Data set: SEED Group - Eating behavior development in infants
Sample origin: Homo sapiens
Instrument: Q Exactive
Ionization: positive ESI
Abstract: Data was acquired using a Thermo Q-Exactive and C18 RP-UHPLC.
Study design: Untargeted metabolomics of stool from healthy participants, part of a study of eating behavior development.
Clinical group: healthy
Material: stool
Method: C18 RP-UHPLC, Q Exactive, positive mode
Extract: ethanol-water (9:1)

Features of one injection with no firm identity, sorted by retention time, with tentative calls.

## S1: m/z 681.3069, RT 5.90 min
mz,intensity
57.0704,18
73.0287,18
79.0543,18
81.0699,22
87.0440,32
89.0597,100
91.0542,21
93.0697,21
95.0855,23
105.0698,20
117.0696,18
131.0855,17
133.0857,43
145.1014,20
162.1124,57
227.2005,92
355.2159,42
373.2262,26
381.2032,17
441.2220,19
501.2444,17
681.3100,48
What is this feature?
Mass differences fit C6H12O6 to 501.2444. Small ions: 162.1124 C7H16NO3+, 145.1014 C11H13+, 131.0855 C10H11+, 117.0696 C9H9+, 105.0698 C8H9+, 95.0855 C7H11+, 93.0697 C7H9+, 91.0542 C7H7+, 89.0597 C4H9O2+, 87.0440 C4H7O2+, 81.0699 C6H9+, 79.0543 C6H7+, 73.0287 C3H5O2+, 57.0704 C4H9+. Commonly read as 91.0542 (benzyl or tropylium), 89.0597 (polyethylene glycol unit), though other structures fit. Candidate ion formulas, none certain: C29H49N2O16+ (100% of fragment height). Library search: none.

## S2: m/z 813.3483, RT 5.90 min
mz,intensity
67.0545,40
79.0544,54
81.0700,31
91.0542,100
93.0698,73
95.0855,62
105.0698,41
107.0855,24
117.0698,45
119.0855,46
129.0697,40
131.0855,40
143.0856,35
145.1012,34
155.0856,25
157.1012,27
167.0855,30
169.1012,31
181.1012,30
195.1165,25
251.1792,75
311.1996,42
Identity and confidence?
Small ions: 169.1012 C13H13+, 157.1012 C12H13+, 155.0856 C12H11+, 145.1012 C11H13+, 143.0856 C11H11+, 131.0855 C10H11+, 129.0697 C10H9+, 119.0855 C9H11+, 117.0698 C9H9+, 107.0855 C8H11+, 105.0698 C8H9+, 95.0855 C7H11+, 93.0698 C7H9+, 91.0542 C7H7+, 81.0700 C6H9+, 79.0544 C6H7+, 67.0545 C5H7+. Commonly read as 91.0542 (benzyl or tropylium), though other structures fit. No confident formula. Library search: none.

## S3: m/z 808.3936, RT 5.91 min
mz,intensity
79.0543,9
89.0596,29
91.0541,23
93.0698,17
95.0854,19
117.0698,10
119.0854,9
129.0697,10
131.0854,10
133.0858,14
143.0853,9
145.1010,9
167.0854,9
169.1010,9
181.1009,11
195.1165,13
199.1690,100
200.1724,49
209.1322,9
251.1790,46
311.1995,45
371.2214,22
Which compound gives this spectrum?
Small ions: 169.1010 C13H13+, 145.1010 C11H13+, 143.0853 C11H11+, 131.0854 C10H11+, 129.0697 C10H9+, 119.0854 C9H11+, 117.0698 C9H9+, 95.0854 C7H11+, 93.0698 C7H9+, 91.0541 C7H7+, 89.0596 C4H9O2+, 79.0543 C6H7+. Commonly read as 91.0541 (benzyl or tropylium), 89.0596 (polyethylene glycol unit), though other structures fit. No confident formula. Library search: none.

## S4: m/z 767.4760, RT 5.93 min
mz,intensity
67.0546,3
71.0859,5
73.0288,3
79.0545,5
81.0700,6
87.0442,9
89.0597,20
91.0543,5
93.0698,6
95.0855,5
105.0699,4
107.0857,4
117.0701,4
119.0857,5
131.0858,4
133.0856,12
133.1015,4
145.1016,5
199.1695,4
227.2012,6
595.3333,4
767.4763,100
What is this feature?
Likely formula C36H72O15 ([M+Na]+, ion C36H72NaO15+). This scan alone may not settle the call. Estimated probability 0.75.
Peak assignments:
- 67.0546 C5H7+
- 71.0859 C5H11+
- 73.0288 C3H5O2+
- 79.0545 C6H7+
- 81.0700 C6H9+
- 87.0442 C4H7O2+
- 89.0597 C4H9O2+
- 91.0543 C7H7+
- 93.0698 C7H9+
- 95.0855 C7H11+
- 105.0699 C8H9+
- 107.0857 C8H11+
- 117.0701 C9H9+
- 119.0857 C9H11+
- 131.0858 C10H11+
- 145.1016 C11H13+
- 199.1695 C12H23O2+
- 227.2012 C14H27O2+
- 767.4763 C36H72NaO15+ (precursor)
Possible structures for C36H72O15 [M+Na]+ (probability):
- CCCCCCCCCC(=O)OCCOCCOCCOCCOCCOCCOCCOCCOCCOCCOCCOCCOCCO, p=0.38
- other, p=0.62

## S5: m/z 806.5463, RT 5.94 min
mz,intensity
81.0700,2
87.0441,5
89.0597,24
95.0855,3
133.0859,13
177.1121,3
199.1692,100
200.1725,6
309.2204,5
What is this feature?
[M+NH4]+ of C38H76O16, probably CCCCCCCCCC(=O)OCCOCCOCCOCCOCCOCCOCCOCCOCCOCCOCCOCCOCCOCCO. Estimated probability 0.72.
Peak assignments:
- 87.0441 C4H7O2+
- 89.0597 C4H9O2+ (piece *CCOCCO)
- 199.1692 C12H23O2+ (piece *CCOC(=O)CCCCCCCCC)
- 309.2204 C22H29O+
Possible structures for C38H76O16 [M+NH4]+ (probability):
- CCCCCCCCCC(=O)OCCOCCOCCOCCOCCOCCOCCOCCOCCOCCOCCOCCOCCOCCO, p=0.72
- other, p=0.28

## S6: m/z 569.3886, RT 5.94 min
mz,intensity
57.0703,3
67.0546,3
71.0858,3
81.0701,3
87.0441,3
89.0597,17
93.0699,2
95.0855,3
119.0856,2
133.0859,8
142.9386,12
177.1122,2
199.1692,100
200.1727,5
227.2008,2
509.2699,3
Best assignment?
[M+H]+ of C28H56O11; best candidate, uncertain: CCCCCCCCCC(=O)OCCOCCOCCOCCOCCOCCOCCOCCOCCO. Estimated probability 0.61.
Peak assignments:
- 89.0597 C4H9O2+
- 199.1692 C12H23O2+
Possible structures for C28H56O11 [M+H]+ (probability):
- CCCCCCCCCC(=O)OCCOCCOCCOCCOCCOCCOCCOCCOCCO, p=0.61
- other, p=0.39

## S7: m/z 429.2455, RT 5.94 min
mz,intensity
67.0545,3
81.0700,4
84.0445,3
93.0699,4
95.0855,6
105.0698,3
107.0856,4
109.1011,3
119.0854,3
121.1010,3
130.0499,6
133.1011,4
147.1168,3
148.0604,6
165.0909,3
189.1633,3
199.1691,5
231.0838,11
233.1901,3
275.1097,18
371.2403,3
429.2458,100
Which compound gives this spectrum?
[M+Na]+ of C20H38O8; best candidate, uncertain: CCCCCCCCCC(=O)OCCOCCOCCOCCOCC(=O)O. This scan alone may not settle the call. Estimated probability 0.68.
Peak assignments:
- 67.0545 C5H7+
- 81.0700 C6H9+
- 93.0699 C7H9+
- 95.0855 C7H11+
- 105.0698 C8H9+
- 107.0856 C8H11+
- 109.1011 C8H13+
- 119.0854 C9H11+
- 121.1010 C9H13+
- 147.1168 C11H15+
- 165.0909 C10H13O2+
- 189.1633 C14H21+
- 199.1691 C12H23O2+
- 231.0838 C8H16NaO6+
- 233.1901 C16H25O+
- 275.1097 C10H20NaO7+
- 371.2403 C18H36NaO6+
- 429.2458 C20H38NaO8+ (precursor)
Possible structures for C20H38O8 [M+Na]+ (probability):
- CCCCCCCCCC(=O)OCCOCCOCCOCCOCC(=O)O, p=0.68
- other, p=0.32

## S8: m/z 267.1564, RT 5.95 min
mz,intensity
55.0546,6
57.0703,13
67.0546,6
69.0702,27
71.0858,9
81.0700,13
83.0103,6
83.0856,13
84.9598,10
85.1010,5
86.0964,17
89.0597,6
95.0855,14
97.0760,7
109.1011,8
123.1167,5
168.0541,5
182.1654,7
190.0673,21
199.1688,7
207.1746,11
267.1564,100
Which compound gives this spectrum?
Small ions: 123.1167 C9H15+, 109.1011 C8H13+, 97.0760 C5H9N2+, 95.0855 C7H11+, 89.0597 C4H9O2+, 86.0964 C5H12N+, 85.1010 C6H13+, 83.0856 C6H11+, 81.0700 C6H9+, 71.0858 C5H11+, 69.0702 C5H9+, 67.0546 C5H7+, 57.0703 C4H9+, 55.0546 C4H7+. Commonly read as 89.0597 (polyethylene glycol unit), 86.0964 (leucine or isoleucine immonium), though other structures fit. No confident formula. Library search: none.

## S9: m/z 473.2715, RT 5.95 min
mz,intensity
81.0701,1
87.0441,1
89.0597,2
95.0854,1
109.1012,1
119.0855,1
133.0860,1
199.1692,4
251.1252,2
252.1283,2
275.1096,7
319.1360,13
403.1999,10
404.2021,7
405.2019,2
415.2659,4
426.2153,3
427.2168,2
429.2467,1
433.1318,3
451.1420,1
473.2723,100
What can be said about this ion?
[M+Na]+ of C22H42O9; best candidate, uncertain: CCCCCCCCCC(=O)OCCOCCOCCOCCOCCOCC(=O)O. Estimated probability 0.64.
Peak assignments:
- 81.0701 C6H9+
- 87.0441 C4H7O2+
- 89.0597 C4H9O2+
- 95.0854 C7H11+
- 109.1012 C8H13+
- 119.0855 C9H11+
- 199.1692 C12H23O2+
- 251.1252 C12H20NaO4+
- 275.1096 C10H20NaO7+
- 319.1360 C12H24NaO8+
- 415.2659 C20H40NaO7+
- 473.2723 C22H42NaO9+ (precursor)
Possible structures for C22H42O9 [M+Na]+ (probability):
- CCCCCCCCCC(=O)OCCOCCOCCOCCOCCOCC(=O)O, p=0.64
- other, p=0.36

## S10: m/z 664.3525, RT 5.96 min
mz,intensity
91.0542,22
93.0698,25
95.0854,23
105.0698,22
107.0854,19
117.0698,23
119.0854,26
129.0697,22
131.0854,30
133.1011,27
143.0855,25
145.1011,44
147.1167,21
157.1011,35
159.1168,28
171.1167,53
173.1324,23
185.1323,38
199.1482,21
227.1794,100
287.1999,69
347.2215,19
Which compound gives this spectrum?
Candidate ion formulas, none certain: C31H54NO14+ (100% of fragment height). The first would be C31H50O14 as [M+NH4]+. Under C31H54NO14+: fragment formulas: 347.2215 C21H31O4+, 287.1999 C19H27O2+, 227.1794 C17H23+, 199.1482 C15H19+, 185.1323 C14H17+, 173.1324 C13H17+, 171.1167 C13H15+, 159.1168 C12H15+, 157.1011 C12H13+, 147.1167 C11H15+, 145.1011 C11H13+, 143.0855 C11H11+, 131.0854 C10H11+, 129.0697 C10H9+, 119.0854 C9H11+, 117.0698 C9H9+, 107.0854 C8H11+, 105.0698 C8H9+, 95.0854 C7H11+, 93.0698 C7H9+, 91.0542 C7H7+. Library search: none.

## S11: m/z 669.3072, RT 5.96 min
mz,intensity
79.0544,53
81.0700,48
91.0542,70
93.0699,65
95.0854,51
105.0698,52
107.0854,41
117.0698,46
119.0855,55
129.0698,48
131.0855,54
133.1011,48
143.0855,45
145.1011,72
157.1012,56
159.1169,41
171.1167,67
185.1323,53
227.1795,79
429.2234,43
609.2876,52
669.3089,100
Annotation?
Mass differences fit C2H4O2 to 609.2876. Small ions: 171.1167 C13H15+, 159.1169 C12H15+, 157.1012 C12H13+, 145.1011 C11H13+, 143.0855 C11H11+, 131.0855 C10H11+, 129.0698 C10H9+, 119.0855 C9H11+, 117.0698 C9H9+, 107.0854 C8H11+, 105.0698 C8H9+, 95.0854 C7H11+, 93.0699 C7H9+, 91.0542 C7H7+, 81.0700 C6H9+, 79.0544 C6H7+. Commonly read as 91.0542 (benzyl or tropylium), though other structures fit. Candidate ion formulas, none certain: C28H49N2O16+ (100% of fragment height). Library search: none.

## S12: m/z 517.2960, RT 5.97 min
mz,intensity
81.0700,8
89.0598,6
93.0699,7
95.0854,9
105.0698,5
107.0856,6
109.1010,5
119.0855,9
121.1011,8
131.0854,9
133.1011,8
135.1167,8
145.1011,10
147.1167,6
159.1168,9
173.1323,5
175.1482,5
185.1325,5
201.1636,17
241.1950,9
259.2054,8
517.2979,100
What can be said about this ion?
Best ion formula, uncertain: C24H46NaO10+. This ion alone may not settle the call. Estimated probability 0.64.
Peak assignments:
- 81.0700 C6H9+
- 89.0598 C4H9O2+
- 93.0699 C7H9+
- 95.0854 C7H11+
- 105.0698 C8H9+
- 107.0856 C8H11+
- 109.1010 C8H13+
- 119.0855 C9H11+
- 121.1011 C9H13+
- 131.0854 C10H11+
- 135.1167 C10H15+
- 145.1011 C11H13+
- 147.1167 C11H15+
- 159.1168 C12H15+
- 173.1323 C13H17+
- 175.1482 C13H19+
- 185.1325 C14H17+
- 201.1636 C15H21+
- 241.1950 C18H25+
- 259.2054 C18H27O+
- 517.2979 C24H46NaO10+ (precursor)

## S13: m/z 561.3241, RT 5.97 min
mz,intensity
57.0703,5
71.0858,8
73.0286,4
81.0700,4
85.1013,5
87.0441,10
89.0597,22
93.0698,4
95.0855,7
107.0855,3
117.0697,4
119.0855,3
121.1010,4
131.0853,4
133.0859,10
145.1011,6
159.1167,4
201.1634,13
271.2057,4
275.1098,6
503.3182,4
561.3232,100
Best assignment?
Likely formula C26H50O11 ([M+Na]+, ion C26H50NaO11+). Estimated probability 0.84.
Peak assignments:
- 57.0703 C4H9+
- 71.0858 C5H11+
- 73.0286 C3H5O2+
- 81.0700 C6H9+
- 85.1013 C6H13+
- 87.0441 C4H7O2+
- 89.0597 C4H9O2+
- 93.0698 C7H9+
- 95.0855 C7H11+
- 107.0855 C8H11+
- 117.0697 C9H9+
- 119.0855 C9H11+
- 121.1010 C9H13+
- 131.0853 C10H11+
- 145.1011 C11H13+
- 159.1167 C12H15+
- 201.1634 C15H21+
- 271.2057 C19H27O+
- 275.1098 C10H20NaO7+
- 503.3182 C24H48NaO9+
- 561.3232 C26H50NaO11+ (precursor)
Possible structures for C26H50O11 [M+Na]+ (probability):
- CCCCCCCCCC(=O)OCCOCCOCCOCCOCCOCCOCCOCC(=O)O, p=0.49
- other, p=0.51

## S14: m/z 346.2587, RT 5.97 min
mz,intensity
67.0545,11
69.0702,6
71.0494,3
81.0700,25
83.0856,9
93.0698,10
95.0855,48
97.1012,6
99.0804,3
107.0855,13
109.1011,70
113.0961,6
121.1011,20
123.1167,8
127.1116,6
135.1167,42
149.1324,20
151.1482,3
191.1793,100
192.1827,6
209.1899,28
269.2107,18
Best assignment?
Likely formula C18H32O5 ([M+NH4]+, ion C18H36NO5+). Estimated probability 0.96.
Peak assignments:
- 67.0545 C5H7+
- 69.0702 C5H9+
- 81.0700 C6H9+
- 83.0856 C6H11+
- 93.0698 C7H9+
- 95.0855 C7H11+
- 97.1012 C7H13+
- 107.0855 C8H11+
- 109.1011 C8H13+
- 113.0961 C7H13O+
- 121.1011 C9H13+
- 123.1167 C9H15+
- 127.1116 C8H15O+
- 135.1167 C10H15+
- 149.1324 C11H17+
- 209.1899 C14H25O+
- 269.2107 C16H29O3+

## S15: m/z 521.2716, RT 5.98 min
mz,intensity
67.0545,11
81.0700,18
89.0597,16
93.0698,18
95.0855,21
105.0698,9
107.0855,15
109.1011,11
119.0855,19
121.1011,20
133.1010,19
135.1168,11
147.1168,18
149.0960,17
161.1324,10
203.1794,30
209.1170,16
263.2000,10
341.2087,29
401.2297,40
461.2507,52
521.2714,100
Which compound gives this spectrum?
Best ion formula, uncertain: C26H42NaO9+. Estimated probability 0.63.
Peak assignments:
- 67.0545 C5H7+
- 81.0700 C6H9+
- 89.0597 C4H9O2+
- 93.0698 C7H9+
- 95.0855 C7H11+
- 105.0698 C8H9+
- 107.0855 C8H11+
- 109.1011 C8H13+
- 119.0855 C9H11+
- 121.1011 C9H13+
- 135.1168 C10H15+
- 147.1168 C11H15+
- 149.0960 C10H13O+
- 161.1324 C12H17+
- 203.1794 C15H23+
- 209.1170 C12H17O3+
- 263.2000 C17H27O2+
- 341.2087 C20H30NaO3+
- 401.2297 C22H34NaO5+
- 461.2507 C24H38NaO7+
- 521.2714 C26H42NaO9+ (precursor)

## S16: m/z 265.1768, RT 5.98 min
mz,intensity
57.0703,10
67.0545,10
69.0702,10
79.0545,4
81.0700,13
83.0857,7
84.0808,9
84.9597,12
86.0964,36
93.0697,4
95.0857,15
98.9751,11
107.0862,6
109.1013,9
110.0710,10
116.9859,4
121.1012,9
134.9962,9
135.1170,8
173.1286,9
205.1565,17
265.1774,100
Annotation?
Mass differences fit C2H4O2 to 205.1565. Small ions: 173.1286 C8H17N2O2+, 110.0710 C5H8N3+, 109.1013 C8H13+, 95.0857 C7H11+, 86.0964 C5H12N+, 84.0808 C5H10N+, 83.0857 C6H11+, 81.0700 C6H9+, 69.0702 C5H9+, 67.0545 C5H7+, 57.0703 C4H9+. Commonly read as 110.0710 (histidine immonium), 86.0964 (leucine or isoleucine immonium), 84.0808 (lysine or pipecolate immonium), though other structures fit. Candidate ion formulas, none certain: C12H21N6O+ (77% of fragment height). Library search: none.

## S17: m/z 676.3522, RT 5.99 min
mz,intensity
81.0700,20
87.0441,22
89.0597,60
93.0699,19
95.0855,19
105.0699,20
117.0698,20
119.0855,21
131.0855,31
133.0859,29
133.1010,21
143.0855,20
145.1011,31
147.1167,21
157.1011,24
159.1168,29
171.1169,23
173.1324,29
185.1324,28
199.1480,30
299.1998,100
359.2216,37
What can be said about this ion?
Candidate ion formulas, none certain: C32H54NO14+ (100% of fragment height). The first would be C32H50O14 as [M+NH4]+. Under C32H54NO14+: peaks explained: 359.2216 C22H31O4+, 299.1998 C20H27O2+, 199.1480 C15H19+, 185.1324 C14H17+, 173.1324 C13H17+, 171.1169 C13H15+, 159.1168 C12H15+, 157.1011 C12H13+, 147.1167 C11H15+, 145.1011 C11H13+, 143.0855 C11H11+, 131.0855 C10H11+, 119.0855 C9H11+, 117.0698 C9H9+, 105.0699 C8H9+, 95.0855 C7H11+, 93.0699 C7H9+, 89.0597 C4H9O2+, 87.0441 C4H7O2+, 81.0700 C6H9+. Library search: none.

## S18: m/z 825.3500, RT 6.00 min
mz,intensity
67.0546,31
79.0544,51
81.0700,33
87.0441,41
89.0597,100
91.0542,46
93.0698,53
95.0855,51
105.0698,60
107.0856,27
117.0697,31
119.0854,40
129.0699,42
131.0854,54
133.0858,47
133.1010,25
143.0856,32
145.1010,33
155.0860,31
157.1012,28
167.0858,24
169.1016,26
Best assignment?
Small ions: 169.1016 C13H13+, 157.1012 C12H13+, 155.0860 C12H11+, 145.1010 C11H13+, 143.0856 C11H11+, 131.0854 C10H11+, 129.0699 C10H9+, 119.0854 C9H11+, 117.0697 C9H9+, 107.0856 C8H11+, 105.0698 C8H9+, 95.0855 C7H11+, 93.0698 C7H9+, 91.0542 C7H7+, 89.0597 C4H9O2+, 87.0441 C4H7O2+, 81.0700 C6H9+, 79.0544 C6H7+, 67.0546 C5H7+. Commonly read as 91.0542 (benzyl or tropylium), 89.0597 (polyethylene glycol unit), though other structures fit. No confident formula. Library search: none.

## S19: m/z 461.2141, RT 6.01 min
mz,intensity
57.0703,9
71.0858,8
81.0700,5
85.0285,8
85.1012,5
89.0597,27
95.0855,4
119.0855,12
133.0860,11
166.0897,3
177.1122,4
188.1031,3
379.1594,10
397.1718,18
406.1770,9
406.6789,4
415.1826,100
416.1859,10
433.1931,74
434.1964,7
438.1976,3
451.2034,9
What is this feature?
Small ions: 119.0855 C9H11+, 89.0597 C4H9O2+, 85.1012 C6H13+, 85.0285 C4H5O2+, 71.0858 C5H11+, 57.0703 C4H9+. Commonly read as 89.0597 (polyethylene glycol unit), though other structures fit. No confident formula. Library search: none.

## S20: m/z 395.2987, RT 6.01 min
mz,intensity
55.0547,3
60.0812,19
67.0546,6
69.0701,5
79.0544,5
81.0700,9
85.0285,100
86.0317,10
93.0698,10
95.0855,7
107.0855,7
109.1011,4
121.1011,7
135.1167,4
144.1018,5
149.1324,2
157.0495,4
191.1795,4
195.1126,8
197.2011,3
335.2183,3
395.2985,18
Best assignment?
Best ion formula, uncertain: C23H40NO4+. What was isolated is the M+1 isotope of that ion. Estimated probability 0.55.

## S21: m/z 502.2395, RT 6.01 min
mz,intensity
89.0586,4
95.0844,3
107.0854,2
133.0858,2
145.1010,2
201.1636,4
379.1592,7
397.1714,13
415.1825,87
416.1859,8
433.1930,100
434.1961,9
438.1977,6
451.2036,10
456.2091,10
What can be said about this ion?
Candidate ion formulas, none certain: C22H36N3O10+ (77% of fragment height). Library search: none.

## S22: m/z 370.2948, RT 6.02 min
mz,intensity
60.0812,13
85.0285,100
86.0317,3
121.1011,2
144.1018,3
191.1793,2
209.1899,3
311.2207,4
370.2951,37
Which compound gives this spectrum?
Likely formula C21H40NO4 ([M]+, ion C21H40NO4+). Estimated probability 0.89.
Peak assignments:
- 60.0812 C3H10N+
- 85.0285 C4H5O2+
- 311.2207 C18H31O4+
- 370.2951 C21H40NO4+ (precursor)
